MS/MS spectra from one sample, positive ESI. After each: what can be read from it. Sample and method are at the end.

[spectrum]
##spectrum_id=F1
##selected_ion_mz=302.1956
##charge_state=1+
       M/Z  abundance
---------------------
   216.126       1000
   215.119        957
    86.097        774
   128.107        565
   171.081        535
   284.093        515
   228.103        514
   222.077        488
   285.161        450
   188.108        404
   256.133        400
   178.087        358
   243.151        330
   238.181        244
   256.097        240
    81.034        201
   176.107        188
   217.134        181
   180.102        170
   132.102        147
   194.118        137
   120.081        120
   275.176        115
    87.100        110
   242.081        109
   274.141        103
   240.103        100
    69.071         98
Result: Tentative composition C15H28NO5+. This scan alone may not settle the call. Some main peaks are unassigned, so the spectrum may be mixed. tR 635 s.

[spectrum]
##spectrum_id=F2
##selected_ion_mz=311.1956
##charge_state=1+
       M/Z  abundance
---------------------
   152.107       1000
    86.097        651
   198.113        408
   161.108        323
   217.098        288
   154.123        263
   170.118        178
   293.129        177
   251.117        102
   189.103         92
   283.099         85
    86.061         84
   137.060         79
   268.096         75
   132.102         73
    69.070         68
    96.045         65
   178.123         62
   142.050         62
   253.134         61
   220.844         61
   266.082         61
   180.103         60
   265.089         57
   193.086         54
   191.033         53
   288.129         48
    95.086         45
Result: Candidate ion formulas, none certain: C16H27N2O4+, score 0.62. If right, neutral C16H26N2O4, [M+H]+. Assuming C16H27N2O4+: fragment formulas: 198.113 C10H16NO3+, 193.086 C11H13O3+, 180.103 C10H14NO2+, 178.123 C11H16NO+, 170.118 C9H16NO2+, 161.108 C10H13N2+, 154.123 C9H16NO+, 152.107 C9H14NO+, 142.050 C6H8NO3+, 137.060 C8H9O2+, 132.102 C6H14NO2+, 96.045 C5H6NO+, 95.086 C7H11+, 86.097 C5H12N+, 86.061 C4H8NO+, 69.070 C5H9+. tR 636 s.

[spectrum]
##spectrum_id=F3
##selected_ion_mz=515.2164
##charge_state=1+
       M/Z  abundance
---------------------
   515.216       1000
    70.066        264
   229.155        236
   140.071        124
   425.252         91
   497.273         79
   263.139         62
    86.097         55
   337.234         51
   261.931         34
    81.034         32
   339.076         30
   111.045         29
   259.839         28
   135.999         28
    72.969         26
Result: By mass alone: 140.071 C7H10NO2+, 111.045 C6H7O2+, 86.097 C5H12N+, 81.034 C5H5O+. tR 636 s.

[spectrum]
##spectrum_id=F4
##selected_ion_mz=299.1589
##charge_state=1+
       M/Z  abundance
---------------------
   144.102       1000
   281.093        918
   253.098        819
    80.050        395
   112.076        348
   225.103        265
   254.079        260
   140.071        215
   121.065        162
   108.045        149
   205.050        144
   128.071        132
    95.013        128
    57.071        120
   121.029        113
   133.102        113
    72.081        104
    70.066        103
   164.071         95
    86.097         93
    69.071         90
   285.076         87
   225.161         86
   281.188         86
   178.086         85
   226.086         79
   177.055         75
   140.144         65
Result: By mass alone: 144.102 C7H14NO2+, 140.144 C9H18N+, 140.071 C7H10NO2+, 133.102 C10H13+, 128.071 C6H10NO2+, 121.065 C8H9O+, 112.076 C6H10NO+, 108.045 C6H6NO+, 95.013 C5H3O2+, 86.097 C5H12N+, 80.050 C5H6N+, 72.081 C4H10N+, 70.066 C4H8N+, 69.071 C5H9+, 57.071 C4H9+. tR 636 s.

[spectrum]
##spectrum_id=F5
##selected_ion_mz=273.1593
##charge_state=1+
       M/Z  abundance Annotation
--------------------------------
   273.160       1000 precursor
    86.097        531  C5H12N+
   180.102        465 C10H14NO2+
   132.081        393  C9H10N+
   187.076        365 C12H11O2+
    95.013        219  C5H3O2+
   160.076        187 C10H10NO+
   159.081        146 C11H11O+
   177.075        132
   188.043        128
   208.956        128
   246.149        121 C15H20NO2+
   256.100        121
   228.103        112 C14H14NO2+
   256.130        108
    96.017        103
   245.166        102 C15H21N2O+
   189.104        100 C11H13N2O+
   176.071         85 C10H10NO2+
   186.055         85 C11H8NO2+
   200.144         79 C14H18N+
   205.069         69
   171.080         66
   187.039         62
   158.061         60 C10H8NO+
   255.112         54
   190.944         53
   238.087         52
Result: Tentative composition C16H21N2O2+. Another ion of the same compound would help confirm this. tR 636 s.

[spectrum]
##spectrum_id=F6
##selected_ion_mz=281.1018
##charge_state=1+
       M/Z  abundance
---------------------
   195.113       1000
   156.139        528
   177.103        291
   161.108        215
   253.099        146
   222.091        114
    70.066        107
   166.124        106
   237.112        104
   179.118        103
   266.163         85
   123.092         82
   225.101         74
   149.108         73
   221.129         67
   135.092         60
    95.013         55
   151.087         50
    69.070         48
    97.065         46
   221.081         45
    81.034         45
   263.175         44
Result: Precursor loses CO2 to 237.112. By mass alone: 161.108 C10H13N2+, 151.087 C8H11N2O+, 149.108 C9H13N2+, 135.092 C8H11N2+, 123.092 C7H11N2+, 95.013 C5H3O2+, 70.066 C4H8N+. tR 636 s.

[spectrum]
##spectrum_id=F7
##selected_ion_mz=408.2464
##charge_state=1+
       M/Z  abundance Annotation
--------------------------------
   295.164       1000 C13H24N2NaO4+
   408.246        840 precursor
   251.175        202 C12H24N2NaO2+
   249.123        189
    86.097        188  C5H12N+
   249.157        145
   233.164        121
    81.034         99   C5H5O+
   147.092         98 C9H11N2+
   221.073         93
   295.128         91 C12H20N2NaO5+
    96.045         84  C5H6NO+
   332.092         83
   236.165         79 C14H22NO2+
   309.181         72 C16H25N2O4+
   166.087         70 C9H12NO2+
    72.082         65  C4H10N+
   380.112         65
   196.095         61 C8H15NNaO3+
   169.809         59
   334.105         58
   175.040         57 C10H7O3+
   136.112         54  C9H14N+
   242.077         54
    70.066         52   C4H8N+
   200.830         51
Result: C19H35N3NaO5+; most likely C19H35N3O5 as [M+Na]+. No structure assigned. Another ion of the same compound would help confirm this. tR 637 s.

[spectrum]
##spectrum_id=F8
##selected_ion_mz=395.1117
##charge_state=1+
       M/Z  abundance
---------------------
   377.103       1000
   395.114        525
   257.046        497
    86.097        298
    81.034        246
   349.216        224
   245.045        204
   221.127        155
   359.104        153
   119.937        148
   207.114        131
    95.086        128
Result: Candidate ion formulas, none certain: C17H20ClN4O5+, score 0.17. Precursor loses H2O to 377.103. By mass alone: 95.086 C7H11+, 86.097 C5H12N+, 81.034 C5H5O+. tR 637 s.

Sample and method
Source given for the study: cereal vinegar sediment (food)
Instrument: Q Exactive HF-X
Study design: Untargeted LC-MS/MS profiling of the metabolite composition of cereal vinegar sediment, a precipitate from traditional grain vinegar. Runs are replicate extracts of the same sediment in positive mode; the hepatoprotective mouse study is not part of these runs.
Method: positive mode, HSS T3, Q Exactive HF-X
Material: cereal vinegar sediment
Extract: 80% methanol
Dataset: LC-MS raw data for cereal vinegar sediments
